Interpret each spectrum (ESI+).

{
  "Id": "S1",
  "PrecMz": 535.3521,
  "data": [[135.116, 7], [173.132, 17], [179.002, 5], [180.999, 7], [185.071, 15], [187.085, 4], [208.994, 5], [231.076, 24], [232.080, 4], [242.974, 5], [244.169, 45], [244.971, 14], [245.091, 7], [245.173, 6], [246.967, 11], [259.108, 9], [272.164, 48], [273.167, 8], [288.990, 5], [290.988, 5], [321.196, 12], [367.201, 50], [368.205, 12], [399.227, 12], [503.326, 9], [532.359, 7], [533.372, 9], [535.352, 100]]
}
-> C33H47N2O4+; most likely C33H46N2O4 as [M+H]+. No structure assigned. It comes off at 16.0 min.
Peaks:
  173.132 C13H17+
  185.071 C11H9N2O+
  231.076 C12H11N2O3+
  244.169 C16H22NO+
  245.091 C13H13N2O3+
  259.108 C14H15N2O3+
  272.164 C17H22NO2+
  321.196 C21H25N2O+
  367.201 C22H27N2O3+
  399.227 C23H31N2O4+
  503.326 C32H43N2O3+
  535.352 precursor

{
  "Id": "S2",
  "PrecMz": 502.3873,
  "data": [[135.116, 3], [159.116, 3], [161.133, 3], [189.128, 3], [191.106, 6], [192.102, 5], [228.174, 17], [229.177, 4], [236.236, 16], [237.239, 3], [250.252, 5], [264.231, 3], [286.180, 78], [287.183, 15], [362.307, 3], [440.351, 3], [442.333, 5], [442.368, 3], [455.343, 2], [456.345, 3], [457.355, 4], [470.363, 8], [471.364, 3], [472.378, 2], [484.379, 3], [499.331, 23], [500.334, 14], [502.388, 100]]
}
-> Best ion formula, uncertain: C31H52NO4+. This scan alone may not settle the call. It comes off at 16.0 min.
Peaks:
  189.128 C13H17O+
  191.106 C12H15O2+
  192.102 C11H14NO2+
  228.174 C16H22N+
  236.236 C16H30N+
  250.252 C17H32N+
  286.180 C18H24NO2+
  442.333 C28H44NO3+
  442.368 C29H48NO2+
  470.363 C30H48NO3+
  502.388 precursor

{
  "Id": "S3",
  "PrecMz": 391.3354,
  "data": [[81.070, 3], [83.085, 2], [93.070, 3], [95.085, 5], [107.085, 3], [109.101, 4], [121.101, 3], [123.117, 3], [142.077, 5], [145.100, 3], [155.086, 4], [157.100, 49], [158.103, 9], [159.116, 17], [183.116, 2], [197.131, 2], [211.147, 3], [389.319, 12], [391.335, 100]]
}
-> Best ion formula, uncertain: C29H43+. This ion alone may not settle the call. It comes off at 15.9 min.
Peaks:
  81.070 C6H9+
  83.085 C6H11+
  93.070 C7H9+
  95.085 C7H11+
  107.085 C8H11+
  109.101 C8H13+
  123.117 C9H15+
  142.077 C11H10+•
  145.100 C11H13+
  155.086 C12H11+
  157.100 C12H13+
  159.116 C12H15+
  183.116 C14H15+
  391.335 precursor

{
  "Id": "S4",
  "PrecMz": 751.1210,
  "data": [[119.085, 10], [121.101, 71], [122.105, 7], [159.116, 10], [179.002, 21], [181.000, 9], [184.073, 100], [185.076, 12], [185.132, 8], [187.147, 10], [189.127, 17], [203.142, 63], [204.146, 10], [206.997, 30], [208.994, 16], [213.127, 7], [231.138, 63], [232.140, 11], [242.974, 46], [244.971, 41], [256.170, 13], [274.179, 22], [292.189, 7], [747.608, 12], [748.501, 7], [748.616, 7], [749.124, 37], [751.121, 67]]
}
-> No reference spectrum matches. No formula scored well. Fragments with one fitting formula: 159.116 C12H15+, 119.085 C9H11+. It comes off at 16.1 min.

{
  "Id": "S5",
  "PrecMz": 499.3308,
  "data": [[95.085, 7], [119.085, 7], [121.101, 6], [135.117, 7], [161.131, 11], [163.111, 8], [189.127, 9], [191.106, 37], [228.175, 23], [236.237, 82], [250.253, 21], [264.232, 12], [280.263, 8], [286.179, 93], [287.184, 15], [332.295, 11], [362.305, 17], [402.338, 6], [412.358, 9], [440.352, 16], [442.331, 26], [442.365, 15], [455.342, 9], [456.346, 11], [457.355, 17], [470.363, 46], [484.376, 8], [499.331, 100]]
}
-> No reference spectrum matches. No formula scored well. Fragments with one fitting formula: 119.085 C9H11+, 95.085 C7H11+. It comes off at 16.0 min.

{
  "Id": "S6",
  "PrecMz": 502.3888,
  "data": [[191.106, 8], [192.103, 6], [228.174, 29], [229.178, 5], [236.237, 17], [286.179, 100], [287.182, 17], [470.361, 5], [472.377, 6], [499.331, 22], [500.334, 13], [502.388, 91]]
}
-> Best ion formula, uncertain: C31H52NO4+. This scan alone may not settle the call. It comes off at 16.0 min.
Peaks:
  191.106 C12H15O2+
  228.174 C16H22N+
  236.237 C16H30N+
  286.179 C18H24NO2+
  470.361 C30H48NO3+
  472.377 C30H50NO3+
  502.388 precursor

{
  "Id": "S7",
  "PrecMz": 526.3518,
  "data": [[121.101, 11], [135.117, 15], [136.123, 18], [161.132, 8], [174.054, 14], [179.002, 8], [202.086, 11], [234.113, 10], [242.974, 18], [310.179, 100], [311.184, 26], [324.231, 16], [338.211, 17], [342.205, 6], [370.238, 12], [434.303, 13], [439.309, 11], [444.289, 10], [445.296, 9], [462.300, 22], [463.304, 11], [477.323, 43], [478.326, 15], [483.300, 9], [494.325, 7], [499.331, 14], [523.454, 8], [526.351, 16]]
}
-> C32H48NO5+; most likely C32H47NO5 as [M+H]+. No structure assigned. It comes off at 16.0 min.
Peaks:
  161.132 C12H17+
  174.054 C10H8NO2+
  202.086 C12H12NO2+
  234.113 C13H16NO3+
  310.179 C20H24NO2+
  324.231 C19H32O4+•
  338.211 C22H28NO2+
  370.238 C23H32NO3+
  439.309 C28H41NO3+•
  444.289 C30H38NO2+
  445.296 C27H41O5+
  462.300 C30H40NO3+
  477.323 C31H43NO3+•
  494.325 C31H44NO4+
  526.351 precursor

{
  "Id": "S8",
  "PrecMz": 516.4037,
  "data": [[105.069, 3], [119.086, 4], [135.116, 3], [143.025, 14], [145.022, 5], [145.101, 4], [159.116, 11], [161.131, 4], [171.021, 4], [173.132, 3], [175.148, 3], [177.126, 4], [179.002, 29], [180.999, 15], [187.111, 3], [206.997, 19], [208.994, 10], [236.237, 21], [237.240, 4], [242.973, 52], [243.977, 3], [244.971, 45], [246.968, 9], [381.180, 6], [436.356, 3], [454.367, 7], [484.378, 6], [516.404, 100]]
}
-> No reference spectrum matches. No formula scored well. Mass differences fit CH4O to 484.378. Fragments with one fitting formula: 159.116 C12H15+, 145.101 C11H13+, 119.086 C9H11+, 105.069 C8H9+. It comes off at 16.0 min.

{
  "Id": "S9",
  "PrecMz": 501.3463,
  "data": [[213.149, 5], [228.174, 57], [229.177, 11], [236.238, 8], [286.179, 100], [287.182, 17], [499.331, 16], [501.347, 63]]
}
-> Best ion formula, uncertain: C33H45N2O2+. This ion alone may not settle the call. It comes off at 16.0 min.
Peaks:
  228.174 C16H22N+
  236.238 C16H30N+
  286.179 C18H24NO2+
  501.347 precursor

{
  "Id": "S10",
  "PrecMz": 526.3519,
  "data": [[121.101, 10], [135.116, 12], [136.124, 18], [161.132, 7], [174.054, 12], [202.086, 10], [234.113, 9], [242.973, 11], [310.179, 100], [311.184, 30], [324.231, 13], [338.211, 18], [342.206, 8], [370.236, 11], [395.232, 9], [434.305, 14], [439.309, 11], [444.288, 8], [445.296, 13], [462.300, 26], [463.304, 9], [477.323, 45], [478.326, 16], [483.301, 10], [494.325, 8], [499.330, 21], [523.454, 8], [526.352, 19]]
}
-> C32H48NO5+; most likely C32H47NO5 as [M+H]+. No structure assigned. It comes off at 16.0 min.
Peaks:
  161.132 C12H17+
  174.054 C10H8NO2+
  202.086 C12H12NO2+
  234.113 C13H16NO3+
  310.179 C20H24NO2+
  324.231 C22H30NO+
  338.211 C22H28NO2+
  342.206 C21H28NO3+
  370.236 C23H32NO3+
  434.305 C29H40NO2+
  439.309 C28H41NO3+•
  444.288 C30H38NO2+
  445.296 C27H41O5+
  462.300 C30H40NO3+
  477.323 C31H43NO3+•
  494.325 C31H44NO4+
  499.330 C30H45NO5+•
  526.352 precursor

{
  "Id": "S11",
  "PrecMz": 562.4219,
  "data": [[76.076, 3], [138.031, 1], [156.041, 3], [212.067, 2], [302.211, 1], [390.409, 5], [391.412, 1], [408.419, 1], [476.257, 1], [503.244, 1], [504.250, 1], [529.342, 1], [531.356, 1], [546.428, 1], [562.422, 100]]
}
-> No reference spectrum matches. Tentative formulas, best first: C30H61NO6P+ (score 0.81, explains 65%). Top candidate: [M+H]+ of C30H60NO6P. Assuming C30H61NO6P+: fragments: 408.419 C27H54NO+, 390.409 C27H52N+, 302.211 C19H28NO2+, 212.067 C6H15NO5P+, 156.041 C3H11NO4P+, 138.031 C3H9NO3P+, 76.076 C3H10NO+. It comes off at 15.9 min.

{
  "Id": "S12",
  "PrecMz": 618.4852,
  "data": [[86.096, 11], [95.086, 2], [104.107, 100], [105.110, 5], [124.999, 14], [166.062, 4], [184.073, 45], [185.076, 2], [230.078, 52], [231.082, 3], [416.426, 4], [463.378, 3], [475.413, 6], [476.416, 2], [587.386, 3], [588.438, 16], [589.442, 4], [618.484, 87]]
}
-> C34H69NO6P+; most likely C34H68NO6P as [M+H]+. No structure assigned. Likely class: Glycerophospholipids. It comes off at 16.1 min.
Peaks:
  86.096 C5H12N+
  104.107 C5H14NO+
  124.999 C2H6O4P+
  166.062 C5H13NO3P+
  184.073 C5H15NO4P+
  230.078 C6H17NO6P+
  475.413 C31H55O3+
  588.438 C32H63NO6P+
  618.484 precursor

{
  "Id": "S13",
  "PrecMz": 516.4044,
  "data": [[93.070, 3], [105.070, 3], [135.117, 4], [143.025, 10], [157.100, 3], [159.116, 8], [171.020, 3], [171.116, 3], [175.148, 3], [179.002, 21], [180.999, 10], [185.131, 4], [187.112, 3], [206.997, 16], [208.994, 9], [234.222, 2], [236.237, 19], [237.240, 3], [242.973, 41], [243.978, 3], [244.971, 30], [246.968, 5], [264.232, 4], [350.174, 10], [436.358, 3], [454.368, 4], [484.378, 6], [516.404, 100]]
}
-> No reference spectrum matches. No formula scored well. Mass differences fit CH4O to 484.378. Fragments with one fitting formula: 159.116 C12H15+, 157.100 C12H13+, 105.070 C8H9+, 93.070 C7H9+. It comes off at 15.9 min.

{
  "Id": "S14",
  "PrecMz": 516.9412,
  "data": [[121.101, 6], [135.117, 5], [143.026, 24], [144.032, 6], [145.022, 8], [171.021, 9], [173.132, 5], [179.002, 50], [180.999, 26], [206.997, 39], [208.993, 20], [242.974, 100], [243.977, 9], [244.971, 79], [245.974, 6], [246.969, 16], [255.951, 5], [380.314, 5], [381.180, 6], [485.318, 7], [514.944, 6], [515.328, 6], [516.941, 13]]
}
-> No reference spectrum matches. No formula scored well. It comes off at 16.0 min.

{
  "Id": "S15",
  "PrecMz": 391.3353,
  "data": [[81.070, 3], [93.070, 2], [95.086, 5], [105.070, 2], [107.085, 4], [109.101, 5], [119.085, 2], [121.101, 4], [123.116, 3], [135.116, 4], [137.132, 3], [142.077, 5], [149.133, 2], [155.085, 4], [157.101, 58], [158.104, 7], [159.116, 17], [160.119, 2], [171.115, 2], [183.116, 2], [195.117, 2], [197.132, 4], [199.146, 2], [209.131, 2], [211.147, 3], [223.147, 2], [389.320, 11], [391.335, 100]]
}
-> Best ion formula, uncertain: C29H43+. This ion alone may not settle the call. It comes off at 15.9 min.
Peaks:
  81.070 C6H9+
  93.070 C7H9+
  95.086 C7H11+
  107.085 C8H11+
  109.101 C8H13+
  123.116 C9H15+
  137.132 C10H17+
  155.085 C12H11+
  157.101 C12H13+
  159.116 C12H15+
  183.116 C14H15+
  195.117 C15H15+
  197.132 C15H17+
  391.335 precursor

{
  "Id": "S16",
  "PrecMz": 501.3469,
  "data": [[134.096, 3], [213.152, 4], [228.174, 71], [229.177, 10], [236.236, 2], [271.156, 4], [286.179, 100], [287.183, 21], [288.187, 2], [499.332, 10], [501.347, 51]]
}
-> Best ion formula, uncertain: C33H45N2O2+. This ion alone may not settle the call. It comes off at 15.9 min.
Peaks:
  228.174 C16H22N+
  286.179 C18H24NO2+
  501.347 precursor

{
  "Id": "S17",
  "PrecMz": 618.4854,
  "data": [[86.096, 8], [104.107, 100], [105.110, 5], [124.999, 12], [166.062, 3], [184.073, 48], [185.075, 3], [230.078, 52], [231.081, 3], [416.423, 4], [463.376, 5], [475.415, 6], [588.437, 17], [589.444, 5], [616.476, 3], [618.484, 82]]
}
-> C34H69NO6P+; most likely C34H68NO6P as [M+H]+. No structure assigned. Likely class: Glycerophospholipids. It comes off at 16.1 min.
Peaks:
  86.096 C5H12N+
  104.107 C5H14NO+
  124.999 C2H6O4P+
  184.073 C5H15NO4P+
  230.078 C6H17NO6P+
  475.415 C31H55O3+
  588.437 C32H63NO6P+
  618.484 precursor

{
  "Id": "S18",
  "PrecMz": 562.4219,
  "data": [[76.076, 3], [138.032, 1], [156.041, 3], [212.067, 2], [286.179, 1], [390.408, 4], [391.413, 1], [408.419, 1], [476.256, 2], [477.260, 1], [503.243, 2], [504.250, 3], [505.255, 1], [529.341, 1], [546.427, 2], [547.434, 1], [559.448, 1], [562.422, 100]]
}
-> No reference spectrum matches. Tentative formulas, best first: C30H61NO6P+ (score 0.58, explains 53%). Top candidate: [M+H]+ of C30H60NO6P. Assuming C30H61NO6P+: fragment formulas: 408.419 C27H54NO+, 390.408 C27H52N+, 286.179 C18H24NO2+, 156.041 C3H11NO4P+, 138.032 C3H9NO3P+, 76.076 C3H10NO+. It comes off at 15.9 min.

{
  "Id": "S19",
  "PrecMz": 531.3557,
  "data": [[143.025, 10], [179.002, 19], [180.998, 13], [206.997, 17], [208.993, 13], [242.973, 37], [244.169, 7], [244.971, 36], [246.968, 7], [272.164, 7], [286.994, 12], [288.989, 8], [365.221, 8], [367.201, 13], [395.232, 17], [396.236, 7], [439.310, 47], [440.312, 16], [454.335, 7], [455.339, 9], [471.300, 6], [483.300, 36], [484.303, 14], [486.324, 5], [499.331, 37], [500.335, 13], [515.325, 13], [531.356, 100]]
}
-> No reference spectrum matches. No formula scored well. Mass differences fit CH4O to 499.331. It comes off at 16.0 min.

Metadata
Organism or sample type: Dysidea (sponge)
Study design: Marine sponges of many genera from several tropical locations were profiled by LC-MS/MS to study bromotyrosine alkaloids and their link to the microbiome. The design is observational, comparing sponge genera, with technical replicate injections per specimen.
Sample metadata: material: frozen sponge tissue; extract: dichloromethane-methanol (1:1); method: C18 reversed phase, positive ESI, Bruker ImpactII Qq-TOF; setting: Solomon Islands
Project: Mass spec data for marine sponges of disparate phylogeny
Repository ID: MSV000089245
